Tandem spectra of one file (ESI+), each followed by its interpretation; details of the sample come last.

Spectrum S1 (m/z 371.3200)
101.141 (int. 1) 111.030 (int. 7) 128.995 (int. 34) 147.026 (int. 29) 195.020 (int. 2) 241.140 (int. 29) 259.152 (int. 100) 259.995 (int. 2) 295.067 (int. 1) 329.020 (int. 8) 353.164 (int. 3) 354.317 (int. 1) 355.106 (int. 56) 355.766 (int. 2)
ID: The ion is C22H43O4+. A better scan would help confirm this. Some main peaks are unassigned, so the spectrum may be mixed. Eluted at 46.7 min.

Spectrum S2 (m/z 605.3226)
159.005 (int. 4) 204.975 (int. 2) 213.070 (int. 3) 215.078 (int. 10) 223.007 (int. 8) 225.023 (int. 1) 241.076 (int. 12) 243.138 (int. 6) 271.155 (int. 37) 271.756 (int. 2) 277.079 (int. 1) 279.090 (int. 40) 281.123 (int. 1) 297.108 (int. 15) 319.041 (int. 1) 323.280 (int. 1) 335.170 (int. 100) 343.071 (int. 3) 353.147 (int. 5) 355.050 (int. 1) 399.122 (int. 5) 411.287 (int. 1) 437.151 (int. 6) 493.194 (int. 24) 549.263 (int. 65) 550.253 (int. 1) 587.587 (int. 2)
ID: Neutral losses: C4H8 to 549.263. Likely Bis (2,4-di-tert-butylphenyl) pentaerythritol diphosphite, CC(C)(C)c1ccc(OP2OCC3(CO2)COP(Oc2ccc(C(C)(C)C)cc2C(C)(C)C)OC3)c(C(C)(C)C)c1 (C33H50O6P2, [M+H]+). Class: Benzene and substituted derivatives. A better scan would help confirm this. Eluted at 46.9 min.
Candidates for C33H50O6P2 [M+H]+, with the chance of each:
73% Bis (2,4-di-tert-butylphenyl) pentaerythritol diphosphite, CC(C)(C)c1ccc(OP2OCC3(CO2)COP(Oc2ccc(C(C)(C)C)cc2C(C)(C)C)OC3)c(C(C)(C)C)c1
27% other

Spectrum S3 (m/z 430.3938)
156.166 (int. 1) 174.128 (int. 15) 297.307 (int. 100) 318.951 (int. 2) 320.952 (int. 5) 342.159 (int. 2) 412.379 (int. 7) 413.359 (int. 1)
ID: Ion C25H52NO4+, likely [M+H]+ of C25H51NO4; structure open. Class: Fatty Acyls. A better scan would help confirm this. Eluted at 46.9 min.
Candidates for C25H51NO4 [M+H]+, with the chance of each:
16% CCCCCCCCCCCCCCCC(=O)OC(C)CN(CC(C)O)CC(C)O (in silico)
84% other

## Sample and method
Source: Mus musculus
Mass spectrometer: LTQ Orbitrap Velos
Preparation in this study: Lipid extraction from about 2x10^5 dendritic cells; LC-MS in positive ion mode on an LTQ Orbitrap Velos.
Sample metadata: material: dendritic cells; time: 0 h; treatment: untreated; method: lipidomics, positive mode, LTQ Orbitrap Velos
Project: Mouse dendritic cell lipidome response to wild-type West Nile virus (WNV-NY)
Keywords: omics, proteomics, West Nile virus
MassIVE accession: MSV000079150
